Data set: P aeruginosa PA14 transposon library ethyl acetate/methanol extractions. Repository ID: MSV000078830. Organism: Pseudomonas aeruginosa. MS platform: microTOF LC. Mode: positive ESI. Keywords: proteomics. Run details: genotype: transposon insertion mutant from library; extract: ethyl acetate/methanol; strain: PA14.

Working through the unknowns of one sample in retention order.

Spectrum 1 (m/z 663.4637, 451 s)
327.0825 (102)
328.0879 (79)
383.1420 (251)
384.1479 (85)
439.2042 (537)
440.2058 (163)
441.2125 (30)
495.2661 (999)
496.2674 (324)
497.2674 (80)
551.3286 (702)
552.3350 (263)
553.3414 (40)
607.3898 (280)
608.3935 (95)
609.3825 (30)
[M+H]+ of C42H63O4P, probably Tris(2,4-di-tert-butylphenyl)phosphate, CC(C)(C)c1ccc(OP(=O)(Oc2ccc(C(C)(C)C)cc2C(C)(C)C)Oc2ccc(C(C)(C)C)cc2C(C)(C)C)c(C(C)(C)C)c1. (p = 0.84).
Peak assignments: 383.1420: C22H24O4P+ | 439.2042: C26H32O4P+ | 495.2661: C30H40O4P+ | 551.3286: C34H48O4P+ | 607.3898: C38H56O4P+
Structure candidates for C42H63O4P [M+H]+, most likely first: Tris(2,4-di-tert-butylphenyl)phosphate, CC(C)(C)c1ccc(OP(=O)(Oc2ccc(C(C)(C)C)cc2C(C)(C)C)Oc2ccc(C(C)(C)C)cc2C(C)(C)C)c(C(C)(C)C)c1: 0.84 | other: 0.16

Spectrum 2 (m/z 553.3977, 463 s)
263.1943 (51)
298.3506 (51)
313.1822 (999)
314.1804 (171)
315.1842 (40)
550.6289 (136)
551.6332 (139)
[M+Na]+ of C30H58O5S; probably CCCCCCCCCCCCOC(=O)CCSCCC(=O)OCCCCCCC(O)CCCCC or a near isomer. This ion alone may not settle the call. (p = 0.79)

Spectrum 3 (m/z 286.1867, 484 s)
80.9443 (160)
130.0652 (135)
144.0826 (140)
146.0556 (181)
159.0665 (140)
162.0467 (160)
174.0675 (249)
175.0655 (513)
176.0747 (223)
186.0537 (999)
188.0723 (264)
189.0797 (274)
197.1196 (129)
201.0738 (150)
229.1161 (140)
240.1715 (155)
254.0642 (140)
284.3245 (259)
Reads as calcium adduct ion (CaC17H28N+). This scan alone may not settle the call. (p = 0.63)

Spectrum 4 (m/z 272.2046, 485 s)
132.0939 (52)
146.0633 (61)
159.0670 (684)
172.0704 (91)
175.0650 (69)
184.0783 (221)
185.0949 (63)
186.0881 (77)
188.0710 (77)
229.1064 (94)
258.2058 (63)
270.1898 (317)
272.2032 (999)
Best ion formula, uncertain: C18H26NO+. This scan alone may not settle the call.

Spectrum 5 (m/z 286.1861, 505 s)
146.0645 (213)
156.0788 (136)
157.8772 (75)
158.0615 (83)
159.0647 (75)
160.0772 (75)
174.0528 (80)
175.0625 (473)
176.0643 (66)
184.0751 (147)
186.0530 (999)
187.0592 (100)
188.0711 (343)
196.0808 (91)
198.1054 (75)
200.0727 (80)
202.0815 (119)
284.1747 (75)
Reads as calcium adduct ion (CaC15H29NNa+). (p = 0.79)

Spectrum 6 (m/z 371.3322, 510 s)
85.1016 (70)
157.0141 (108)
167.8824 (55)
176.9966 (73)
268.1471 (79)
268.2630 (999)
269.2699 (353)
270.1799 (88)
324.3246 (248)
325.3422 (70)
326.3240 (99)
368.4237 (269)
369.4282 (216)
Best ion formula, uncertain: C21H43N2O3+. (p = 0.77).
Peak assignments: 85.1016: C6H13+ | 268.2630: C17H34NO+
